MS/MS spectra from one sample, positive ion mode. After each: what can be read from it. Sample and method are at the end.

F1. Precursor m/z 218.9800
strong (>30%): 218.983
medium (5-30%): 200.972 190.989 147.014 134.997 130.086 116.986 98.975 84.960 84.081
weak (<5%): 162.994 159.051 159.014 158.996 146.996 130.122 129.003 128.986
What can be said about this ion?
No confident match or formula. Retention 14 s.

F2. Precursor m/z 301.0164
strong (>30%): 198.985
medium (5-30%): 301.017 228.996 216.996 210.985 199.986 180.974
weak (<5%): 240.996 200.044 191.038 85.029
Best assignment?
Ranked ion formulas (unconfirmed): C9H10NaO10+ (score 0.35, explains 86%). Retention 19 s.

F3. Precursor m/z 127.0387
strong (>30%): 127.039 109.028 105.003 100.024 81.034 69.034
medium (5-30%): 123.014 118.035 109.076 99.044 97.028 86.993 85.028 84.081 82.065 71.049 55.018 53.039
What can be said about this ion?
Mass differences fit H2O to 109.028, CO to 99.044, CH2O to 97.028, CH2O2 to 81.034. Low-mass fragments fit 109.028 C6H5O2+, 99.044 C5H7O2+, 97.028 C5H5O2+, 81.034 C5H5O+, 71.049 C4H7O+, 69.034 C4H5O+, 55.018 C3H3O+, 53.039 C4H5+. Retention 19 s.

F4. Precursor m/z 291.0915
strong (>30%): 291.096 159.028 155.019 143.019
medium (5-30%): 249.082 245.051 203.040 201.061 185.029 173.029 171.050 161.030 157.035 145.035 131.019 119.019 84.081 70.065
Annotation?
Fragments: 185.029 C4H9O8+, 173.029 C3H9O8+, 171.050 C4H11O7+, 159.028 C6H7O5+, 155.019 C3H7O7+, 143.019 C2H7O7+. Tentative composition C8H19O11+. Estimated probability 0.56. Retention 21 s.

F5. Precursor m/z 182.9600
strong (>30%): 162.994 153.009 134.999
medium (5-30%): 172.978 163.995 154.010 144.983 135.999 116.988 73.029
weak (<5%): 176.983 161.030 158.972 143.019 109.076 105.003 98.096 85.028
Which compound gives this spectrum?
Probably not a sample metabolite as such: calcium adduct ion, CaC6H2NO2Na+. Estimated probability 0.59. Retention 14 s.

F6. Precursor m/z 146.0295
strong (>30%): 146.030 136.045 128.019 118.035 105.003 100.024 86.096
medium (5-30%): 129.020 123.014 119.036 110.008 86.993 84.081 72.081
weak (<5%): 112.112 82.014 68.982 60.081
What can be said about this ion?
Probably not a sample metabolite as such: magnesium adduct ion, MgC3H8NO4+. Estimated probability 0.81. Retention 13 s.

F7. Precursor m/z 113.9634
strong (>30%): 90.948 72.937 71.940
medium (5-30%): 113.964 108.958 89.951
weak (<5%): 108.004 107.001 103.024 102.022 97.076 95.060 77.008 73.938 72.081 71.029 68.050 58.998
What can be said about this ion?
Reads as inorganic or metal-containing ion. Estimated probability 0.80. Retention 14 s.

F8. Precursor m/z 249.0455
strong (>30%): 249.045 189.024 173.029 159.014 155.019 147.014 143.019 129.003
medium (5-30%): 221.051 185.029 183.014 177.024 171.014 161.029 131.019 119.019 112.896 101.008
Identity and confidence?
Mass differences fit CO to 221.051, C2H4O2 to 189.024. Retention 16 s.

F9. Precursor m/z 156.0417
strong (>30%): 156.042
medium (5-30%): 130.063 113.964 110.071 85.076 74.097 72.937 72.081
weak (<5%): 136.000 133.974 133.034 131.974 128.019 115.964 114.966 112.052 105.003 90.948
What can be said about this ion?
Reads as inorganic or metal-containing ion. This scan alone may not settle the call. Estimated probability 0.78. Retention 13 s.

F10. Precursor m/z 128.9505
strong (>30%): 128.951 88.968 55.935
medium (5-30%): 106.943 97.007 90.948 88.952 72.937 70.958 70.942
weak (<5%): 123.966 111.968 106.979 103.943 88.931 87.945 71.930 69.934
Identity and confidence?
Reads as inorganic or metal-containing ion. Estimated probability 0.80. Retention 3 s.

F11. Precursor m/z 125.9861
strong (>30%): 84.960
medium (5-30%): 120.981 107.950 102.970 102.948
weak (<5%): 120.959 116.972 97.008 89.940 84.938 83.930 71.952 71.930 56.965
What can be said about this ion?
Reads as inorganic or metal-containing ion. Estimated probability 0.80. Retention 4 s.

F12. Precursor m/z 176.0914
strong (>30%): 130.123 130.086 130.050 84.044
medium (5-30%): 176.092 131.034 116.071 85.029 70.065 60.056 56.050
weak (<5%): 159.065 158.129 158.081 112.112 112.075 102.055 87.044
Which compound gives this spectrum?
Fragments: 130.086 C6H12NO2+, 130.050 C5H8NO3+, 116.071 C5H10NO2+, 84.044 C4H6NO+, 70.065 C4H8N+, 56.050 C3H6N+. Likely Poly(gamma-ethyl L-glutamate), CCOC(=O)CCC(N)C(=O)O (C7H13NO4, [M+H]+). Class: Carboxylic acids and derivatives. Estimated probability 0.73. Retention 22 s.
Structure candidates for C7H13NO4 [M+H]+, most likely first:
- Poly(gamma-ethyl L-glutamate), CCOC(=O)CCC(N)C(=O)O (0.73)
- something else (0.27)

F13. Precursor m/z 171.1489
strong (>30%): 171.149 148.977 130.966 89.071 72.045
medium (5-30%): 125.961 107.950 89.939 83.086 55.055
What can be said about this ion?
Fragments: 89.071 C3H9N2O+, 83.086 C6H11+, 72.045 C3H6NO+, 55.055 C4H7+. Tentative composition C9H19N2O+. Retention 3 s.

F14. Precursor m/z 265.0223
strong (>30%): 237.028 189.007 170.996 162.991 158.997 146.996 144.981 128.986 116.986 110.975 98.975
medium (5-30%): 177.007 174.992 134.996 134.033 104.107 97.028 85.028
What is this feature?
Probably not a sample metabolite as such: calcium adduct ion, CaC7H13O8+. Estimated probability 0.97. Retention 19 s.

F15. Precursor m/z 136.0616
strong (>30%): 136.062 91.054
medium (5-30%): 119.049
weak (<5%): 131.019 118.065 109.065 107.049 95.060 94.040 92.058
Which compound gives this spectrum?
Composition C5H6N5+; not identified further. Retention 20 s.

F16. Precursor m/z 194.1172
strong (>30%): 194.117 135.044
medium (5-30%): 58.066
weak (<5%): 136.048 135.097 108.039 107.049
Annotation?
Fragment formulas: 135.044 C8H7O2+, 58.066 C3H8N+. [M]+ of C11H16NO2; a weak lead is (4-carboxyphenyl)methyl-trimethylazanium, C[N+](C)(C)Cc1ccc(C(=O)O)cc1 or something close to it. Estimated probability 0.52. Retention 3 s.
Structure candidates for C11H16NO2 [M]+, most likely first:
- (4-carboxyphenyl)methyl-trimethylazanium, C[N+](C)(C)Cc1ccc(C(=O)O)cc1 (0.35)
- (3-carboxyphenyl)methyl-trimethylazanium, C[N+](C)(C)Cc1cccc(C(=O)O)c1 (0.06)
- something else (0.59)

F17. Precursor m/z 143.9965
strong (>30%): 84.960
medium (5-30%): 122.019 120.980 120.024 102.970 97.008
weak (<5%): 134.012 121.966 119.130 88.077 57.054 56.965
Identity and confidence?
Reads as inorganic or metal-containing ion. This scan alone may not settle the call. Estimated probability 0.78. Retention 6 s.

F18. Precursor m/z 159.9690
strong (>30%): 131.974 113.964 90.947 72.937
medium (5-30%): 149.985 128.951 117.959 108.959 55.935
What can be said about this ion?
Reads as inorganic or metal-containing ion. Estimated probability 0.80. Retention 9 s.

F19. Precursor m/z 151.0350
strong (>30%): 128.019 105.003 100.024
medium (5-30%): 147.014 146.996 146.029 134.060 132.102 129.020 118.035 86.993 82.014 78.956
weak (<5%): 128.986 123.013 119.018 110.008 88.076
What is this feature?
Probably not a sample metabolite as such: magnesium adduct ion, MgC5H7N2O2+. Estimated probability 0.79. Retention 14 s.

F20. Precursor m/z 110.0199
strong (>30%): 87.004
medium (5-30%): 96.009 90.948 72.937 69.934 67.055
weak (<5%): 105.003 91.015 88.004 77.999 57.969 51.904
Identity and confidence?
Probably not a sample metabolite as such: magnesium adduct ion, MgC2H4N3O+. This scan alone may not settle the call. Estimated probability 0.90. Retention 8 s.

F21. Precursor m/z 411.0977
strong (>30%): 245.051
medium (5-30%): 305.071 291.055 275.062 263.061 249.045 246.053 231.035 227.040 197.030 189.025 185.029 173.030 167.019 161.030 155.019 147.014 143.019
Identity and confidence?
Ranked ion formulas (unconfirmed): C15H24ClN2O7S+ (score 0.20, explains 100%). Retention 18 s.

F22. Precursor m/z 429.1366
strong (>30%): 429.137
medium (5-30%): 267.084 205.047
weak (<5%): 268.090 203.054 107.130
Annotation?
Fragment formulas: 267.084 C11H16NaO6+, 205.047 C9H10NaO4+. Ion C17H26NaO11+, likely [M+Na]+ of C17H26O11; structure open. Estimated probability 0.74. Retention 22 s.

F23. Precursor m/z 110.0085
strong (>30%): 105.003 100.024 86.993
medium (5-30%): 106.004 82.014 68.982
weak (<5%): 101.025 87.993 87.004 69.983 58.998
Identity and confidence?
Probably not a sample metabolite as such: magnesium adduct ion, MgC3H4NO2+. Estimated probability 0.96. Retention 13 s.

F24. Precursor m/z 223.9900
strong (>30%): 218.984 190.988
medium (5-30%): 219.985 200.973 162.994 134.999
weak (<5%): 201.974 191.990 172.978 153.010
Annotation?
Reads as metal adduct ion. Estimated probability 0.58. Retention 14 s.

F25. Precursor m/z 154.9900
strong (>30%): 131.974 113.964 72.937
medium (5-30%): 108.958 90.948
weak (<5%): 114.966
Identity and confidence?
Reads as inorganic or metal-containing ion. Estimated probability 0.80. Retention 5 s.

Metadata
Species: Homo sapiens
Mass spectrometer: Q Exactive
Treatment: sleep restriction/sleep loss
Extract: ethanol-water (9:1)
Time: visit 2
Method: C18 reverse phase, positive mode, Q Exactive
Material: stool
Study: ONR Primary - Stool
Tags: metabolomics, GNPS, Humans, Sleep
MassIVE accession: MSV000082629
